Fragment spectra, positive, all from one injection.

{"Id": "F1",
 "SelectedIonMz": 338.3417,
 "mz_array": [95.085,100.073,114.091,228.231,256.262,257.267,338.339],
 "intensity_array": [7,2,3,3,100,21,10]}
Tentatively N-cyclohexylhexadecanamide, CCCCCCCCCCCCCCCC(=O)NC1CCCCC1 or a related isomer (C22H43NO, [M+H]+). This scan alone may not settle the call. Estimated probability 0.67. RT 539 s.
Chance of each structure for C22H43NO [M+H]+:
- N-cyclohexylhexadecanamide, CCCCCCCCCCCCCCCC(=O)NC1CCCCC1 (67%)
- other (33%)
Annotated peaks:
- 95.085: C7H11+
- 256.262: C16H34NO+ (C6H10 lost)
- 338.339: C22H44NO+ precursor

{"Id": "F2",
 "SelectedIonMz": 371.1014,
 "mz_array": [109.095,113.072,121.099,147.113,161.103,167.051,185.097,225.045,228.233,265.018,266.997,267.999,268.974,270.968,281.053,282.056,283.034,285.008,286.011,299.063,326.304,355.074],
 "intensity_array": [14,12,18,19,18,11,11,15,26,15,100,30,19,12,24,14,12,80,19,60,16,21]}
Mass differences fit C6H10O4 to 225.045. Fragments with one fitting formula: 113.072 C5H9N2O+. No formula scored well. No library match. RT 468 s.

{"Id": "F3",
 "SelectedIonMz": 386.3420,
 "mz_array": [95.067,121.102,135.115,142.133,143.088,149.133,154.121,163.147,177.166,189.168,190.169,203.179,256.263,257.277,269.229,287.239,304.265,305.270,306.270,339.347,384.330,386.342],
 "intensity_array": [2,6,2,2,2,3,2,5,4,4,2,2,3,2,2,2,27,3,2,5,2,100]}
Tentative composition C26H44NO+. Estimated probability 0.54. RT 503 s.
Chance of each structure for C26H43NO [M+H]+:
- C=C1CCC2C(CC)(CCC3C(C)(C(=O)NC4CCCCC4)CCCC23C)C1 (20%)
- C=CC1(C)CCC2C(CCC3C(C)(C(=O)NC4CCCCC4)CCCC23C)C1 (9%)
- CC1CCC2C(CCC3C2CCC2(C)C(C(=O)NC4CCCCC4)CCC32)C1 (6%)
- other (65%)
Annotated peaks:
- 121.102: C9H13+
- 135.115: C10H15+
- 149.133: C11H17+
- 154.121: C9H16NO+
- 163.147: C12H19+
- 203.179: C15H23+
- 256.263: C16H34NO+
- 304.265: C20H34NO+ (C6H10 lost)
- 386.342: C26H44NO+ precursor

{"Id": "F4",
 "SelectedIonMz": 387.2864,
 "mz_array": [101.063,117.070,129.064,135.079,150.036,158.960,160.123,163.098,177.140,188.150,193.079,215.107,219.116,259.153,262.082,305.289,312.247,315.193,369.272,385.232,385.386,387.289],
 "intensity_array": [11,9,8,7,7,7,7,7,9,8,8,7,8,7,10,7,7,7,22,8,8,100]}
Tentative composition C25H39O3+. The call may need more than this one scan. RT 417 s.

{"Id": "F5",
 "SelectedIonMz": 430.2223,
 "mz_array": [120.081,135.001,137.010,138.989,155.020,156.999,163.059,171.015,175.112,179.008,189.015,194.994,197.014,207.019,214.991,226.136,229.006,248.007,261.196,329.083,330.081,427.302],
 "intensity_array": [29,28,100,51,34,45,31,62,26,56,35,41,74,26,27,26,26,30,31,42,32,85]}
Fragments with one fitting formula: 120.081 C8H10N+. Often a marker: 120.081 (phenylalanine immonium); isomers are possible. No formula scored well. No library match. RT 448 s.

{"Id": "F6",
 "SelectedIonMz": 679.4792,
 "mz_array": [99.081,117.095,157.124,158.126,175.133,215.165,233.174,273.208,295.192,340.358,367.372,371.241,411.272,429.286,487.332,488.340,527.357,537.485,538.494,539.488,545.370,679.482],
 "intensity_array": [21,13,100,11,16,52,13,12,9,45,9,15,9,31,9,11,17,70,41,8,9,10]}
Fragments with one fitting formula: 99.081 C6H11O+. No formula scored well. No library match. RT 534 s.

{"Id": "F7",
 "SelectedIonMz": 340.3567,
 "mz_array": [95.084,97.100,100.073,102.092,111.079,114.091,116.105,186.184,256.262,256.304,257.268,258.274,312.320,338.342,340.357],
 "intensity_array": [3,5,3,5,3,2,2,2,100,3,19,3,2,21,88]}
C22H46NO+; most likely C22H45NO as [M+H]+. No structure assigned. Estimated probability 0.86. RT 538 s.
Chance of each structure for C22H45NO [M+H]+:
- N-hexylhexadecanamide, CCCCCCCCCCCCCCCC(=O)NCCCCCC (13%)
- other (87%)
Annotated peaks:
- 97.100: C7H13+
- 102.092: C5H12NO+
- 256.262: C16H34NO+ (C6H12 lost)
- 340.357: C22H46NO+ precursor

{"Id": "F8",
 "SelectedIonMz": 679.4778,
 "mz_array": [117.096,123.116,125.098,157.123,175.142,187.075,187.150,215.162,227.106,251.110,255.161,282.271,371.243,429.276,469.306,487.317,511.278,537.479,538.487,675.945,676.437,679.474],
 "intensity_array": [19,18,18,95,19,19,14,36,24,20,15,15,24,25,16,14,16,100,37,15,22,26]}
No formula scored well. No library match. RT 538 s.

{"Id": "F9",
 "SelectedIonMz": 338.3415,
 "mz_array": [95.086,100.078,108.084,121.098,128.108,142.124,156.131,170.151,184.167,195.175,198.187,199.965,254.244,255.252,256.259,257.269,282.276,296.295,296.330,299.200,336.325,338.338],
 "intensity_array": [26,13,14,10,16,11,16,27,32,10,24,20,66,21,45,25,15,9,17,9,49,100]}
Mass differences fit C2H2O to 296.330, C3H6 to 296.295. Fragments with one fitting formula: 128.108 C7H14NO+, 95.086 C7H11+. No formula scored well. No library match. RT 490 s.

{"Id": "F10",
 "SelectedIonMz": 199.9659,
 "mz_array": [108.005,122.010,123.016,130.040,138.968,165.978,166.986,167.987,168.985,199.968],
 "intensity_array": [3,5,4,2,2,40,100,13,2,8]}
Tentative composition C7H6NS3+. This scan alone may not settle the call. Estimated probability 0.73. RT 519 s.
Annotated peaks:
- 165.978: C7H4NS2+ (H2S lost)
- 199.968: C7H6NS3+ precursor

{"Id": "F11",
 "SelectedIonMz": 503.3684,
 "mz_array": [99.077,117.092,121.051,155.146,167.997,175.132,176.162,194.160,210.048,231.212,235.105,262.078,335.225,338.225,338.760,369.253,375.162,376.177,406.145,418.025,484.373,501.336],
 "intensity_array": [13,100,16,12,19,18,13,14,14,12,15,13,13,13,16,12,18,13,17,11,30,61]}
Fragments with one fitting formula: 117.092 C6H13O2+. No formula scored well. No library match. RT 422 s.

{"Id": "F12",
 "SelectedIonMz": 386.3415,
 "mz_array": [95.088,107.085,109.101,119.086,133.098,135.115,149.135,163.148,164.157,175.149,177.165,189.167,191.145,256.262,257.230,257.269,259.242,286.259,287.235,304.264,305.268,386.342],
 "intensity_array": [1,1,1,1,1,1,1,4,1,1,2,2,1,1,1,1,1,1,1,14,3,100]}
Tentative composition C26H44NO+. Estimated probability 0.75. RT 501 s.
Chance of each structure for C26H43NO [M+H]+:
- C=C1CCC2C(CC)(CCC3C(C)(C(=O)NC4CCCCC4)CCCC23C)C1 (30%)
- C=CC1(C)CCC2C(CCC3C(C)(C(=O)NC4CCCCC4)CCCC23C)C1 (4%)
- other (66%)
Annotated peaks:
- 107.085: C8H11+
- 109.101: C8H13+
- 119.086: C9H11+
- 163.148: C12H19+
- 175.149: C13H19+
- 177.165: C13H21+
- 256.262: C16H34NO+
- 259.242: C19H31+
- 287.235: C20H31O+ (C6H13N lost)
- 304.264: C20H34NO+ (C6H10 lost)
- 386.342: C26H44NO+ precursor

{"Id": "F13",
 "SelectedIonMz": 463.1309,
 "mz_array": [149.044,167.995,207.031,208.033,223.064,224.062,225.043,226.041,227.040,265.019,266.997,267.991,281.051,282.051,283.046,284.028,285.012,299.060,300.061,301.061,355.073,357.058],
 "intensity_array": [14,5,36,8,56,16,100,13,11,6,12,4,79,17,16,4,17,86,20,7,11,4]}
No formula scored well. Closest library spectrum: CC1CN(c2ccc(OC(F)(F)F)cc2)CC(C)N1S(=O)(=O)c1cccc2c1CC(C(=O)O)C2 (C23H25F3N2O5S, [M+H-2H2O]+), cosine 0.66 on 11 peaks; too weak to name it. RT 432 s.

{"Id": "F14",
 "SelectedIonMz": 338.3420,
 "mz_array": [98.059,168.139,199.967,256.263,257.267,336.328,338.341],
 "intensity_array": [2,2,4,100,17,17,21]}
Likely N-cyclohexylhexadecanamide, CCCCCCCCCCCCCCCC(=O)NC1CCCCC1 or a close isomer (C22H43NO, [M+H]+). Likely class: Fatty Acyls. Estimated probability 0.72. RT 496 s.
Chance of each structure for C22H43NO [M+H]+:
- N-cyclohexylhexadecanamide, CCCCCCCCCCCCCCCC(=O)NC1CCCCC1 (72%)
- other (28%)
Annotated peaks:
- 256.263: C16H34NO+ (C6H10 lost)
- 338.341: C22H44NO+ precursor

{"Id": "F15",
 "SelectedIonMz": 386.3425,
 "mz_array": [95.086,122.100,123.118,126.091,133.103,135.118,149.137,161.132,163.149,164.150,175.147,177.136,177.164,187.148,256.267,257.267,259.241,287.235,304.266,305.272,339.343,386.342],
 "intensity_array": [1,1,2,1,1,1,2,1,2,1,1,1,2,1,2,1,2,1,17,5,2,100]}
Tentative composition C26H44NO+. This scan alone may not settle the call. RT 498 s.

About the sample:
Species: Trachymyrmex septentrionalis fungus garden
Mass spectrometer: maXis
Method: reverse phase C18, ESI positive, maXis Q-TOF
Material: fungus garden
Latitude and longitude as deposited: 33.01 N, 81.90 W
Extract: dichloromethane-methanol 2:1
Study: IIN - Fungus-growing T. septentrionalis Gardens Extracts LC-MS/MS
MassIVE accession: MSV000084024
